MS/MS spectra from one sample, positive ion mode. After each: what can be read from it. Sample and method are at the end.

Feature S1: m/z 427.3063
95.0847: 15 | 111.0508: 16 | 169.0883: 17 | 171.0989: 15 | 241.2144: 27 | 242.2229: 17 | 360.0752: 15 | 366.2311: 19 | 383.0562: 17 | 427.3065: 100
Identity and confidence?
Tentative composition C24H43O6+. This spectrum alone may not be enough to confirm it. Much of the strong signal is not assigned to this ion. Eluted at 563 s.

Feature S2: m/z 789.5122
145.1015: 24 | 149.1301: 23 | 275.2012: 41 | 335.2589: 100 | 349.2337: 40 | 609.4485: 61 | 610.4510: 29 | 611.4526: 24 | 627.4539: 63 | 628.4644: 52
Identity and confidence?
Losses from the precursor: C6H12O6 to 609.4485. Small ions: 145.1015 C11H13+. Formula: undetermined. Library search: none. Eluted at 584 s.

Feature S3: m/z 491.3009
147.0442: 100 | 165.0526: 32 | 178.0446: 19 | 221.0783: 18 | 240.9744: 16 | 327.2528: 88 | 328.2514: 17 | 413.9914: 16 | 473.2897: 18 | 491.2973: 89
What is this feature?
Losses from the precursor: H2O to 473.2897. Formula: undetermined. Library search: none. Eluted at 354 s.

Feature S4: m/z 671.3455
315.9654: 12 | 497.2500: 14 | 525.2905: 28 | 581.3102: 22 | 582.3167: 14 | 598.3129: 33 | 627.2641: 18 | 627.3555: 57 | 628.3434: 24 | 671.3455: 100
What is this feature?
Losses from the precursor: CO2 to 627.3555. Formula: undetermined. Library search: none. Eluted at 653 s.

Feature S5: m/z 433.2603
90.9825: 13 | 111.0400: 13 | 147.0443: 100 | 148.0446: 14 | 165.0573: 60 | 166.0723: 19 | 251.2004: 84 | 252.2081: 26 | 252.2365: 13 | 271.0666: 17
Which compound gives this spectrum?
Formula: undetermined. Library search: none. Eluted at 409 s.

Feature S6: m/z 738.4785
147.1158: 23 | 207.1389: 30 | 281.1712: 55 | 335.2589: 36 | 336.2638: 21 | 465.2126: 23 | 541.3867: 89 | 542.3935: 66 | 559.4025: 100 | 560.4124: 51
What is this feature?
Formula: undetermined. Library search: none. Eluted at 567 s.

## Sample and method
Sample origin: Citrus sinensis
Acquired on: maXis 4G
Preparation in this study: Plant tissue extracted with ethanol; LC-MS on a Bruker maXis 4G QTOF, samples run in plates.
Strain: Ruby Red
Hlb disease rating: 2
Material: Leaf
Genotype: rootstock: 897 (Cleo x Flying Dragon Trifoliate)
Health: Survivor
Study: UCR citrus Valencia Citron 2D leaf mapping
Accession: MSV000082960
